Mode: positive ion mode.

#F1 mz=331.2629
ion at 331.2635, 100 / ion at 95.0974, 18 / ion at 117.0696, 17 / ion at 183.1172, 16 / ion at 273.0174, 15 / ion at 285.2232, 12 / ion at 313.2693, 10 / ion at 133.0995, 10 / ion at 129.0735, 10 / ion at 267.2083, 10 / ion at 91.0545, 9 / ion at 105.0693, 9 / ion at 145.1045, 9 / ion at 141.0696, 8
Best ion formula, uncertain: C22H35O2+. A better scan would help confirm this. tR 2.1 min.

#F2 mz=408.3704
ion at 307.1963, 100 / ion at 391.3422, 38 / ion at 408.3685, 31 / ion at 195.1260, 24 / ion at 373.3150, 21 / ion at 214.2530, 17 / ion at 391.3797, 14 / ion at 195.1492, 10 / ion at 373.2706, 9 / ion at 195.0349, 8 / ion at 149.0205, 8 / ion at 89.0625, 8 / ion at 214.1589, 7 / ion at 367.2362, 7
Best ion formula, uncertain: C22H50NO5+. This spectrum alone may not be enough to confirm it. tR 2.1 min.

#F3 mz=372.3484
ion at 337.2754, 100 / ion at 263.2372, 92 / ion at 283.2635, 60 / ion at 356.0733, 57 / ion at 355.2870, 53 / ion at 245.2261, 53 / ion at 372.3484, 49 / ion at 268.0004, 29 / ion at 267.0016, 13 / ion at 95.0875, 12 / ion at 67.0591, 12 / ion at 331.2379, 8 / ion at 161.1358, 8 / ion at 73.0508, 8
Unassigned. tR 2.2 min.

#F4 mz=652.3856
ion at 467.3740, 100 (C28H51O5+) / ion at 295.1935, 86 (C20H25NO+•) / ion at 551.4393, 84 / ion at 634.4273, 84 / ion at 184.0728, 56 (C9H12O4+•) / ion at 493.7759, 48 / ion at 345.2164, 36 / ion at 346.2136, 31 (C17H33NO4P+) / ion at 524.3047, 17 / ion at 511.4117, 17 / ion at 511.3428, 14 (C25H52O8P+) / ion at 185.0751, 13 / ion at 592.1781, 13 / ion at 313.2088, 12
Best ion formula, uncertain: C31H59NO11P+. tR 2.2 min.

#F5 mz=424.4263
ion at 424.4268, 100 (precursor) / ion at 308.2958, 72 (C20H38NO+) / ion at 353.3520, 19 (C22H45N2O+ loss of C4H9N) / ion at 379.3680, 7 (C24H47N2O+ loss of C2H7N) / ion at 230.2509, 6 / ion at 336.3264, 5 (C22H42NO+ loss of C4H12N2) / ion at 72.0836, 4 / ion at 364.2760, 3 / ion at 389.1975, 2 / ion at 364.2167, 2
C26H54N3O+; most likely C26H53N3O as [M+H]+. No structure assigned. tR 2.7 min.

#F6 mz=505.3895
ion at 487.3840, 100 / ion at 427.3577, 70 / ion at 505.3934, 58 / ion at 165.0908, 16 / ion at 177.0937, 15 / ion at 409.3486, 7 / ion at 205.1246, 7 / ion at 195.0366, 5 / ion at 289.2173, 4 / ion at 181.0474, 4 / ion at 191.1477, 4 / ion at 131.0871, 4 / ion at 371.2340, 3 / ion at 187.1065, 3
Best ion formula, uncertain: C31H53O5+. A better scan would help confirm this. tR 2.8 min.

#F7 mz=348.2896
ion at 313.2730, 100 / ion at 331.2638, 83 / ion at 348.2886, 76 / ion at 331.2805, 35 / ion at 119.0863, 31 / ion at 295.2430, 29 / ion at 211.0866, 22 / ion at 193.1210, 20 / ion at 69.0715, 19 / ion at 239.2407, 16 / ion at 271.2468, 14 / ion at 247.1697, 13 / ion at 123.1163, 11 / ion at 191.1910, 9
Best ion formula, uncertain: C22H38NO2+. tR 2.8 min.

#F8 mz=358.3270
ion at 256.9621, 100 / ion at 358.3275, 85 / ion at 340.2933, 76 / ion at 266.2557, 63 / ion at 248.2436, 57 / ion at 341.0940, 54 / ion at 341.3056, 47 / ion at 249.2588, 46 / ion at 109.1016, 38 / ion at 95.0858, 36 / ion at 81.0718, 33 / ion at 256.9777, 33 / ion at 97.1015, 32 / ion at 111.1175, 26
Fragments with one fitting formula: 111.1175 C8H15+, 109.1016 C8H13+, 97.1015 C7H13+, 95.0858 C7H11+. tR 2.8 min.

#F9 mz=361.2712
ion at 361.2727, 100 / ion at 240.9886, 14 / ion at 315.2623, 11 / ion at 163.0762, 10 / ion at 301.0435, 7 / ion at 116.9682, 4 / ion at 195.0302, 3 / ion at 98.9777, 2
Best ion formula, uncertain: C21H38NaO3+. Another ion of the same compound would help confirm this. tR 2.9 min.

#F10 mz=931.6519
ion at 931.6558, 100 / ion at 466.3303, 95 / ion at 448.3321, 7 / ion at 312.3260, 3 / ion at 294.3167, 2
A weak lead: LPE O-18:1, C23H48NO6P, [2M+H]+. Another ion of the same compound would help confirm this. tR 2.9 min.

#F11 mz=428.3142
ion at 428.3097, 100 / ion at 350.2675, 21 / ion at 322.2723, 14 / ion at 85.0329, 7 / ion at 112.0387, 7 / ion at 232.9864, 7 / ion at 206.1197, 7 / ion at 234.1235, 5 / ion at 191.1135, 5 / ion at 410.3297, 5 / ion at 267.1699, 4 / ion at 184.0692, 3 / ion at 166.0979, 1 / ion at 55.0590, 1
Mass differences fit C6H6 to 350.2675. Fragments with one fitting formula: 112.0387 C5H6NO2+. tR 3.0 min.

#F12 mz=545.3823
ion at 485.3618, 100 (C29H50NaO4+ loss of C2H4O2) / ion at 545.3831, 36 (precursor) / ion at 435.1721, 32 / ion at 229.0029, 10 / ion at 183.0397, 7 / ion at 504.2794, 5 / ion at 467.3520, 4 / ion at 457.3727, 3 / ion at 379.1069, 3
C31H54NaO6+; most likely C31H54O6 as [M+Na]+. No structure assigned. A better scan would help confirm this. tR 3.0 min.

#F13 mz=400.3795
ion at 400.3801, 100 (precursor) / ion at 311.2963, 92 (C20H39O2+ loss of C4H11NO) / ion at 382.3201, 18 / ion at 382.2234, 3 / ion at 159.1191, 3 / ion at 177.1299, 3 / ion at 365.3451, 3 / ion at 383.3032, 2
Best ion formula, uncertain: C24H50NO3+. tR 3.0 min.

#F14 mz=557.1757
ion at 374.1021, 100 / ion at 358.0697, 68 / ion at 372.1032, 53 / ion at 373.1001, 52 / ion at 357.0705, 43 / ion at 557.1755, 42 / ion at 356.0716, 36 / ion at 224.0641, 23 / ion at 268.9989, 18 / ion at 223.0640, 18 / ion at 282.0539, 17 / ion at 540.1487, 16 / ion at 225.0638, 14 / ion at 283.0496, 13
Mass differences fit NH3 to 540.1487. Tentative formulas, best first: C23H33N4O8S2+ 0.22. tR 3.1 min.

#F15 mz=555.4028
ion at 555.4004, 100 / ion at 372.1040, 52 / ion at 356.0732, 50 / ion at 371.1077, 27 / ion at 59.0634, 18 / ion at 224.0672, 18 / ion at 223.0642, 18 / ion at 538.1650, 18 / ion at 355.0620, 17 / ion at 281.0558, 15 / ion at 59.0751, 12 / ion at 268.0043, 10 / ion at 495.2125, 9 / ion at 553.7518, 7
Best ion formula, uncertain: C30H55N2O7+. Another ion of the same compound would help confirm this. tR 3.2 min.

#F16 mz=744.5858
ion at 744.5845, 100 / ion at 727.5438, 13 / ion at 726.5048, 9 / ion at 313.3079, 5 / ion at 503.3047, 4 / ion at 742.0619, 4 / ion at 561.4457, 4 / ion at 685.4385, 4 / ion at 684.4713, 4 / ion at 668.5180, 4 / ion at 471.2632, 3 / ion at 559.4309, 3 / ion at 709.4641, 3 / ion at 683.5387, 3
Best ion formula, uncertain: C38H82NO12+. This spectrum alone may not be enough to confirm it. tR 3.2 min.

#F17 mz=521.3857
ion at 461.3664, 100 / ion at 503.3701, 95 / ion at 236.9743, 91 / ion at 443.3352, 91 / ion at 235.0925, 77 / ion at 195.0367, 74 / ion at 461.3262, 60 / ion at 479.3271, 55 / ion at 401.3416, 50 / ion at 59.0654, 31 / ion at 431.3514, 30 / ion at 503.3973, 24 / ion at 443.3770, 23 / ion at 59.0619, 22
Best ion formula, uncertain: C31H53O6+. tR 3.2 min.

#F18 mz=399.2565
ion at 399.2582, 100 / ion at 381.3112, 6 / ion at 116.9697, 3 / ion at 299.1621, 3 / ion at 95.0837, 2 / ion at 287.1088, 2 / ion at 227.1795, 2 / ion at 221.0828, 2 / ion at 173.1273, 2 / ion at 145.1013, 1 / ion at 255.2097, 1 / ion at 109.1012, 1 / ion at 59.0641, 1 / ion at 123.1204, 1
Fragments with one fitting formula: 145.1013 C11H13+, 109.1012 C8H13+. tR 3.4 min.

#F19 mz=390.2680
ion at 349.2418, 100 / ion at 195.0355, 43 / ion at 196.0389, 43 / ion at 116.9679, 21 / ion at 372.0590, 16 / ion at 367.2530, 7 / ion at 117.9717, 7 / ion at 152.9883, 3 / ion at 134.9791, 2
Tentative formulas, best first: C20H40NO4S+ 0.58. Top candidate: [M+H]+ of C20H39NO4S. tR 3.4 min.

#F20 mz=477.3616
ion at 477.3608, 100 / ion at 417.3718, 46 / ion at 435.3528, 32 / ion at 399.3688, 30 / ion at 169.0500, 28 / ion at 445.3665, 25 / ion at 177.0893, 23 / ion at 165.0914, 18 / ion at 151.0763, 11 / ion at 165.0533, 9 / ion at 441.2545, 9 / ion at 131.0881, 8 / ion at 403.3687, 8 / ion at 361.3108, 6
No confident match or formula. tR 3.5 min.

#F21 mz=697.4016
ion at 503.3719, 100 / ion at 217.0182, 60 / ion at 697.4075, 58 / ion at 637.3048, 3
Tentative formulas, best first: C37H63O8P2+ 0.13. tR 3.5 min.

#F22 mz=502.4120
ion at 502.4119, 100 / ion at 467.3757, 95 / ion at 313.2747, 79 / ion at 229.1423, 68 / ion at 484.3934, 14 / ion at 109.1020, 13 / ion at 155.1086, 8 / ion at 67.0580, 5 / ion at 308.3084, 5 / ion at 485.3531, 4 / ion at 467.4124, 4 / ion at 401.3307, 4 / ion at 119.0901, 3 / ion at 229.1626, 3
Mass differences fit H2O + NH3 to 467.3757. Fragments with one fitting formula: 109.1020 C8H13+. tR 3.8 min.

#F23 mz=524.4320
ion at 524.4321, 100 (precursor) / ion at 506.4205, 78 (C31H56NO4+ loss of H2O) / ion at 464.3736, 45 (C28H50NO4+ loss of C3H8O) / ion at 446.3637, 12 (C28H48NO3+ loss of C3H10O2) / ion at 488.4077, 6 / ion at 136.0760, 4 (C8H10NO+) / ion at 428.3586, 3 / ion at 429.3373, 3 / ion at 522.7771, 3 / ion at 402.3720, 2
Best ion formula, uncertain: C31H58NO5+. tR 3.8 min.

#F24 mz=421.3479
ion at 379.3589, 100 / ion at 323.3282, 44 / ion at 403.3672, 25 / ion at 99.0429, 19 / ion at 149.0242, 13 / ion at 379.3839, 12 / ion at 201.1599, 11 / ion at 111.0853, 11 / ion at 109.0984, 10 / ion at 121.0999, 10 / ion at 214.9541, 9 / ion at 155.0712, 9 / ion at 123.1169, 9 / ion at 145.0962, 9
Best ion formula, uncertain: C30H45O+. Another ion of the same compound would help confirm this. tR 3.8 min.

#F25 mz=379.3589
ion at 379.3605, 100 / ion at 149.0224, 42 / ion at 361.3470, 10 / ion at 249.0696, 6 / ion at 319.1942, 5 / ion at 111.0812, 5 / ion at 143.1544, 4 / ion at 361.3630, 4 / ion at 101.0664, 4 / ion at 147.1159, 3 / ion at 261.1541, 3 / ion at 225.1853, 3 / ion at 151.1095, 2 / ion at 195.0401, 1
Mass differences fit H2O to 361.3470. Fragments with one fitting formula: 143.1544 C8H19N2+, 111.0812 C7H11O+. tR 3.9 min.

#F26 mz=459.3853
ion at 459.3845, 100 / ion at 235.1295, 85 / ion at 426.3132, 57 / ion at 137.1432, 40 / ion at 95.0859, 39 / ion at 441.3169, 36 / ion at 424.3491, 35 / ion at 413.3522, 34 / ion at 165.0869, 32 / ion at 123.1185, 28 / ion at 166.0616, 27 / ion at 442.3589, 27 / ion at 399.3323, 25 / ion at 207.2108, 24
Best ion formula, uncertain: C30H51O3+. tR 3.9 min.

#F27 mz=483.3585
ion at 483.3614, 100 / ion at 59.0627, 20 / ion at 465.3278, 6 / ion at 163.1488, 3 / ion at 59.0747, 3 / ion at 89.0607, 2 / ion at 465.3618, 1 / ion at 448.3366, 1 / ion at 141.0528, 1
Fragments with one fitting formula: 163.1488 C12H19+, 89.0607 C4H9O2+. tR 3.9 min.

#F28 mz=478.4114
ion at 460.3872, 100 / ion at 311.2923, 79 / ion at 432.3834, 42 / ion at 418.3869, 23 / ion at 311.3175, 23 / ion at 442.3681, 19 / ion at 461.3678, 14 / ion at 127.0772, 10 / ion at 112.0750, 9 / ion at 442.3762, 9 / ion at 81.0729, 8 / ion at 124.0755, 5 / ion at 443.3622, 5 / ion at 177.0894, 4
Best ion formula, uncertain: C26H56NO6+. tR 4.0 min.

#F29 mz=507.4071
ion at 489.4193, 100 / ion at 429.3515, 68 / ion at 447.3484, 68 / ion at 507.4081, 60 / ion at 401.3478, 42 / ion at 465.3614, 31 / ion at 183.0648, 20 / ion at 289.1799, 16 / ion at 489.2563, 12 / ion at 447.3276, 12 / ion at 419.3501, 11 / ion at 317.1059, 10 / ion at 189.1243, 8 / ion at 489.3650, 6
Best ion formula, uncertain: C31H55O5+. A better scan would help confirm this. tR 4.1 min.

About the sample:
Species: Rattus norvegicus
Material: mammary gland fat pad
Method: QTOF positive mode
Study: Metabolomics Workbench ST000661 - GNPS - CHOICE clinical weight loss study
